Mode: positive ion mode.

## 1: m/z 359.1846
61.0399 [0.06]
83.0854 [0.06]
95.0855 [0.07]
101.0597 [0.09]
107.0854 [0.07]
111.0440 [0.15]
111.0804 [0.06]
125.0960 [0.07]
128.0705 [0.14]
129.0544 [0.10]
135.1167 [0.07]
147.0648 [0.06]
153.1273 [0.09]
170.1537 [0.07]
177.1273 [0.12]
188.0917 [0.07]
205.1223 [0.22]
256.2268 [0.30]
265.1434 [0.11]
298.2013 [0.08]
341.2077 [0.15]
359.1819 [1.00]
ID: By mass alone: 170.1537 C10H20NO+, 153.1273 C10H17O+, 147.0648 C6H11O4+, 135.1167 C10H15+, 129.0544 C6H9O3+, 128.0705 C6H10NO2+, 125.0960 C8H13O+, 111.0804 C7H11O+, 111.0440 C6H7O2+, 107.0854 C8H11+, 101.0597 C5H9O2+, 95.0855 C7H11+, 83.0854 C6H11+. No formula scored well. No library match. RT = 4.9 min

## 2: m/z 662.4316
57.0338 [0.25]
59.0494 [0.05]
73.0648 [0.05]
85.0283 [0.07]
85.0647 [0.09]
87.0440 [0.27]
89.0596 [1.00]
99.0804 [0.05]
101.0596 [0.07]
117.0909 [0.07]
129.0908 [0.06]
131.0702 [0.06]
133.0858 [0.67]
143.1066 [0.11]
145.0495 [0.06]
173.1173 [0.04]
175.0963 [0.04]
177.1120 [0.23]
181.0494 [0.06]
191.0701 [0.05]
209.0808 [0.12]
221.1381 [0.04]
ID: Likely formula C30H60O14 ([M+NH4]+, ion C30H64NO14+). RT = 4.2 min.
Assigned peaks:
- 57.0338 C3H5O+
- 59.0494 C3H7O+
- 73.0648 C4H9O+
- 85.0283 C4H5O2+
- 85.0647 C5H9O+
- 87.0440 C4H7O2+
- 89.0596 C4H9O2+
- 99.0804 C6H11O+
- 101.0596 C5H9O2+
- 117.0909 C6H13O2+
- 129.0908 C7H13O2+
- 131.0702 C6H11O3+
- 133.0858 C6H13O3+
- 143.1066 C8H15O2+
- 145.0495 C6H9O4+
- 175.0963 C8H15O4+
- 177.1120 C8H17O4+
- 181.0494 C9H9O4+
- 191.0701 C11H11O3+
- 209.0808 C11H13O4+

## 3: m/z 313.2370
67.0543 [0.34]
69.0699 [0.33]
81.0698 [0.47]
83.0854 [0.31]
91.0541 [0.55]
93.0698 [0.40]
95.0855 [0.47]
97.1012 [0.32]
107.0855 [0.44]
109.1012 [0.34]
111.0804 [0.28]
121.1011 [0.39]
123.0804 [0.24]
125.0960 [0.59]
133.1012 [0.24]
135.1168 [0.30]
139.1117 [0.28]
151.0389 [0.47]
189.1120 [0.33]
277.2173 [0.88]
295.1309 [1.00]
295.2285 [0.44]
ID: Likely formula C18H32O4 ([M+H]+, ion C18H33O4+). RT = 4.6 min.
Assigned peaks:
- 67.0543 C5H7+
- 69.0699 C5H9+
- 81.0698 C6H9+
- 83.0854 C6H11+
- 91.0541 C7H7+
- 93.0698 C7H9+
- 95.0855 C7H11+
- 97.1012 C7H13+
- 107.0855 C8H11+
- 109.1012 C8H13+
- 111.0804 C7H11O+
- 121.1011 C9H13+
- 123.0804 C8H11O+
- 125.0960 C8H13O+
- 133.1012 C10H13+
- 135.1168 C10H15+
- 139.1117 C9H15O+
- 189.1120 C9H17O4+

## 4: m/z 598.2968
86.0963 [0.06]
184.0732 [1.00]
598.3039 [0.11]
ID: By mass alone: 86.0963 C5H12N+. Tentative formulas, best first: C28H44N3O11+ (score 0.35, explains 92%). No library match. RT = 4.1 min

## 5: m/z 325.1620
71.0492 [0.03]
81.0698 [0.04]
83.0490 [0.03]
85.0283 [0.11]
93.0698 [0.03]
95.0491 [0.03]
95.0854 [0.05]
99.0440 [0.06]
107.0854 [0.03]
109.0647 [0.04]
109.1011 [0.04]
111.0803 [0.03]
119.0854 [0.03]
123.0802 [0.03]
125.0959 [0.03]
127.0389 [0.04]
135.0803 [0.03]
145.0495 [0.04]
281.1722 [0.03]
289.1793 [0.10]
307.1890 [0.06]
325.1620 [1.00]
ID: Best ion formula, uncertain: C15H26NaO6+. RT = 4.3 min.
Assigned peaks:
- 71.0492 C4H7O+
- 81.0698 C6H9+
- 83.0490 C5H7O+
- 85.0283 C4H5O2+
- 93.0698 C7H9+
- 95.0491 C6H7O+
- 95.0854 C7H11+
- 99.0440 C5H7O2+
- 107.0854 C8H11+
- 109.0647 C7H9O+
- 109.1011 C8H13+
- 111.0803 C7H11O+
- 119.0854 C9H11+
- 123.0802 C8H11O+
- 125.0959 C8H13O+
- 127.0389 C6H7O3+
- 135.0803 C9H11O+
- 145.0495 C6H9O4+
- 281.1722 C14H26NaO4+
- 325.1620 C15H26NaO6+ precursor

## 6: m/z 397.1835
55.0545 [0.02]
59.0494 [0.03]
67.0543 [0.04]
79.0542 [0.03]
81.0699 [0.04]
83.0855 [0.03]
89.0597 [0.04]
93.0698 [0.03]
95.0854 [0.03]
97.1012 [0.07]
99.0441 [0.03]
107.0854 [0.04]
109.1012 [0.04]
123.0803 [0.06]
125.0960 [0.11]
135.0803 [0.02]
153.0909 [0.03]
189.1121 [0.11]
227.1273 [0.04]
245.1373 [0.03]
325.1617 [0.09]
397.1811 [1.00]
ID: Best ion formula, uncertain: C18H30NaO8+. This ion alone may not settle the call. RT = 4.9 min.
Assigned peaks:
- 55.0545 C4H7+
- 59.0494 C3H7O+
- 67.0543 C5H7+
- 79.0542 C6H7+
- 81.0699 C6H9+
- 83.0855 C6H11+
- 89.0597 C4H9O2+
- 93.0698 C7H9+
- 95.0854 C7H11+
- 97.1012 C7H13+
- 99.0441 C5H7O2+
- 107.0854 C8H11+
- 109.1012 C8H13+
- 123.0803 C8H11O+
- 125.0960 C8H13O+
- 135.0803 C9H11O+
- 153.0909 C9H13O2+
- 189.1121 C9H17O4+
- 227.1273 C12H19O4+
- 245.1373 C12H21O5+
- 325.1617 C15H26NaO6+
- 397.1811 C18H30NaO8+ precursor

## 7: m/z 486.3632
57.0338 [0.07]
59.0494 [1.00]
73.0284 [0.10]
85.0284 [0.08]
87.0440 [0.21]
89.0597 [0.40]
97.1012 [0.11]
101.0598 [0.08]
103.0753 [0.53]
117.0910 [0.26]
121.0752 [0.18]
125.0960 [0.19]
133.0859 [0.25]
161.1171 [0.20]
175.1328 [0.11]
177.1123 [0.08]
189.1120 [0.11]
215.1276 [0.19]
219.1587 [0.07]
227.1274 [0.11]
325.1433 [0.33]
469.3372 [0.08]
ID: Likely formula C23H48O9 ([M+NH4]+, ion C23H52NO9+). A better scan would help confirm this. RT = 4.6 min.
Chance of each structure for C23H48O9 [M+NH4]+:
- 0.07 CC(O)COC(C)COC(C)COC(C)COC(C)COC(C)COC(C)COCCO (in silico)
- 0.03 CC(CO)OCC(C)OCC(C)OCC(C)OCC(C)OCC(C)OCC(C)OCCO (in silico)
- 0.90 other
Assigned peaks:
- 57.0338 C3H5O+
- 59.0494 C3H7O+
- 73.0284 C3H5O2+
- 85.0284 C4H5O2+
- 87.0440 C4H7O2+
- 89.0597 C4H9O2+
- 97.1012 C7H13+
- 101.0598 C5H9O2+
- 103.0753 C5H11O2+
- 117.0910 C6H13O2+
- 125.0960 C8H13O+
- 133.0859 C6H13O3+
- 161.1171 C8H17O3+
- 175.1328 C9H19O3+
- 177.1123 C8H17O4+
- 189.1120 C9H17O4+
- 215.1276 C11H19O4+
- 219.1587 C11H23O4+
- 227.1274 C12H19O4+
- 469.3372 C23H49O9+

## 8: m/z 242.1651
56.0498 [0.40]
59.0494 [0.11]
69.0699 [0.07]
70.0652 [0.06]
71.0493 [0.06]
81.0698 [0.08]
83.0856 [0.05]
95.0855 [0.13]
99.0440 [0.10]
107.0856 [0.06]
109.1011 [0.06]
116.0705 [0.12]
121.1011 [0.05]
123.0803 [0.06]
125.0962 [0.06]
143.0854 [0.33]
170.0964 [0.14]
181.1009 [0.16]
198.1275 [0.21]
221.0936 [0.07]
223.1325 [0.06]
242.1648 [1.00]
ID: Best ion formula, uncertain: C15H20N3+. RT = 4.9 min.
Assigned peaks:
- 56.0498 C3H6N+
- 69.0699 C5H9+
- 70.0652 C4H8N+
- 81.0698 C6H9+
- 83.0856 C6H11+
- 95.0855 C7H11+
- 107.0856 C8H11+
- 109.1011 C8H13+
- 121.1011 C9H13+
- 143.0854 C11H11+
- 170.0964 C12H12N+
- 181.1009 C14H13+
- 198.1275 C14H16N+
- 242.1648 C15H20N3+ precursor

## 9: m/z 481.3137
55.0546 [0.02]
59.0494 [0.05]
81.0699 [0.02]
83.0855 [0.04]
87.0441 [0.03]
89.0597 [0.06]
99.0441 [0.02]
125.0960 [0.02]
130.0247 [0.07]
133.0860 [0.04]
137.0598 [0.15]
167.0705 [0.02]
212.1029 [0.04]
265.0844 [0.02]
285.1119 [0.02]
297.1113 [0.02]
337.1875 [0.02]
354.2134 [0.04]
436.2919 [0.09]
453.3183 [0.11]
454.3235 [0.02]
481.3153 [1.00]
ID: Best ion formula, uncertain: C25H46NaO7+. This spectrum alone may not be enough to confirm it. RT = 4.5 min.
Assigned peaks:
- 55.0546 C4H7+
- 59.0494 C3H7O+
- 81.0699 C6H9+
- 83.0855 C6H11+
- 87.0441 C4H7O2+
- 99.0441 C5H7O2+
- 125.0960 C8H13O+
- 137.0598 C8H9O2+
- 167.0705 C9H11O3+
- 453.3183 C24H46NaO6+
- 481.3153 C25H46NaO7+ precursor

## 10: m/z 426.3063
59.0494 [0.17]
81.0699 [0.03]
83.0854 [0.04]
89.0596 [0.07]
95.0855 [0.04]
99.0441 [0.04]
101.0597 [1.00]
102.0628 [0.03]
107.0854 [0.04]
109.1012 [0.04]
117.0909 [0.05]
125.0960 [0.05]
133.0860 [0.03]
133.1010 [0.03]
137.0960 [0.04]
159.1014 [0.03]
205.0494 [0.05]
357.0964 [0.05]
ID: Likely formula C20H40O8 ([M+NH4]+, ion C20H44NO8+). A better scan would help confirm this. RT = 5.0 min.
Chance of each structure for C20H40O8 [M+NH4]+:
- 0.10 CC(=O)OCC(C)OCC(C)OCC(C)OCC(C)OCC(C)OCC(C)O (in silico)
- 0.03 CC(=O)OC(C)COC(C)COC(C)COC(C)COC(C)COC(C)CO (in silico)
- 0.87 other
Assigned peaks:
- 59.0494 C3H7O+
- 89.0596 C4H9O2+
- 101.0597 C5H9O2+
- 107.0854 C8H11+
- 117.0909 C6H13O2+
- 125.0960 C8H13O+

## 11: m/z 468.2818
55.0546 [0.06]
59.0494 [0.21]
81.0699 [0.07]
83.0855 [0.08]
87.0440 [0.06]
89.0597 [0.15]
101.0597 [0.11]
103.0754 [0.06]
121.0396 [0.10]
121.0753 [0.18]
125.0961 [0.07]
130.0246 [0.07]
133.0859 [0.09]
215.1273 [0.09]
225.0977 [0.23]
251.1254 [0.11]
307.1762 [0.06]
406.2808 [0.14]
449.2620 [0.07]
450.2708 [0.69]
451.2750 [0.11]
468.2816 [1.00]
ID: Precursor loses H2O to 450.2708. By mass alone: 133.0859 C6H13O3+, 125.0961 C8H13O+, 103.0754 C5H11O2+, 101.0597 C5H9O2+, 89.0597 C4H9O2+, 87.0440 C4H7O2+, 83.0855 C6H11+, 81.0699 C6H9+, 59.0494 C3H7O+, 55.0546 C4H7+. No formula scored well. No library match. RT = 4.6 min

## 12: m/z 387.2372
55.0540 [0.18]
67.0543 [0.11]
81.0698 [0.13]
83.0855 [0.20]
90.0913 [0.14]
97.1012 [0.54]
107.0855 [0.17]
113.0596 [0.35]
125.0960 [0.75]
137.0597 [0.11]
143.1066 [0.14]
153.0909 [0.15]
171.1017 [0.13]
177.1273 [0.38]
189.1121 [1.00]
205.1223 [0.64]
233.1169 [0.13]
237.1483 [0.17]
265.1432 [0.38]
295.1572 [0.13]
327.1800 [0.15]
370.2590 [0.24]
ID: Best ion formula, uncertain: C20H35O7+. RT = 5.0 min.
Assigned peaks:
- 55.0540 C4H7+
- 67.0543 C5H7+
- 81.0698 C6H9+
- 83.0855 C6H11+
- 97.1012 C7H13+
- 107.0855 C8H11+
- 113.0596 C6H9O2+
- 125.0960 C8H13O+
- 137.0597 C8H9O2+
- 143.1066 C8H15O2+
- 153.0909 C9H13O2+
- 171.1017 C9H15O3+
- 177.1273 C12H17O+
- 189.1121 C9H17O4+
- 205.1223 C13H17O2+
- 237.1483 C14H21O3+
- 327.1800 C17H27O6+

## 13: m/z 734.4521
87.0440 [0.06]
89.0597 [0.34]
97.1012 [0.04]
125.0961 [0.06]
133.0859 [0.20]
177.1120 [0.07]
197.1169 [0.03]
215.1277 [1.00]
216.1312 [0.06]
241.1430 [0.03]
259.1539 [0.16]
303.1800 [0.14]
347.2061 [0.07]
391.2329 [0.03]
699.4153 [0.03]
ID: Likely formula C33H64O16 ([M+NH4]+, ion C33H68NO16+). RT = 4.5 min.
Assigned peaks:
- 87.0440 C4H7O2+
- 89.0597 C4H9O2+
- 97.1012 C7H13+
- 125.0961 C8H13O+
- 133.0859 C6H13O3+
- 177.1120 C8H17O4+
- 215.1277 C11H19O4+
- 259.1539 C13H23O5+
- 303.1800 C15H27O6+
- 347.2061 C17H31O7+

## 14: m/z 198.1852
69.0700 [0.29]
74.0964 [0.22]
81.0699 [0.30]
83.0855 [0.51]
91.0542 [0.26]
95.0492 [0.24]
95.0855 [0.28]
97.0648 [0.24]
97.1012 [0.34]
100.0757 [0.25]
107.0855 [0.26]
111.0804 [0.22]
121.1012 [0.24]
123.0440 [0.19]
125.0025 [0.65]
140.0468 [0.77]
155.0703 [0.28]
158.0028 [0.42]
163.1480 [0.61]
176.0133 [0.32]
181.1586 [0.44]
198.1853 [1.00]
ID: Composition C12H24NO+; not identified further. RT = 4.6 min.
Assigned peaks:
- 69.0700 C5H9+
- 74.0964 C4H12N+
- 81.0699 C6H9+
- 83.0855 C6H11+
- 91.0542 C7H7+
- 95.0492 C6H7O+
- 95.0855 C7H11+
- 97.0648 C6H9O+
- 97.1012 C7H13+
- 100.0757 C5H10NO+
- 107.0855 C8H11+
- 111.0804 C7H11O+
- 121.1012 C9H13+
- 163.1480 C12H19+
- 181.1586 C12H21O+
- 198.1853 C12H24NO+ precursor

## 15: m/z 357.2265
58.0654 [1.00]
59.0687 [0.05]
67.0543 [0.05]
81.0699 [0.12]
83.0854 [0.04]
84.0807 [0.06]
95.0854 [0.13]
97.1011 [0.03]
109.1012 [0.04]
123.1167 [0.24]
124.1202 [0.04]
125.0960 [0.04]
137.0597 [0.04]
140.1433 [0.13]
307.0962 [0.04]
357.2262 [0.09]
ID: Composition C19H33O6+; not identified further. A better scan would help confirm this. RT = 4.7 min

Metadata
Source given for the study: built environment
Instrument: Q Exactive
Preparation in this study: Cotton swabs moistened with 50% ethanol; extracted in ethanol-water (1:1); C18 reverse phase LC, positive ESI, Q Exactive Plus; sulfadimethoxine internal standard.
Material: metal surface swab
Surface location: microwave handle
Setting: office building
Extract: 50% ethanol
Method: C18 positive ESI Q Exactive Plus
Project: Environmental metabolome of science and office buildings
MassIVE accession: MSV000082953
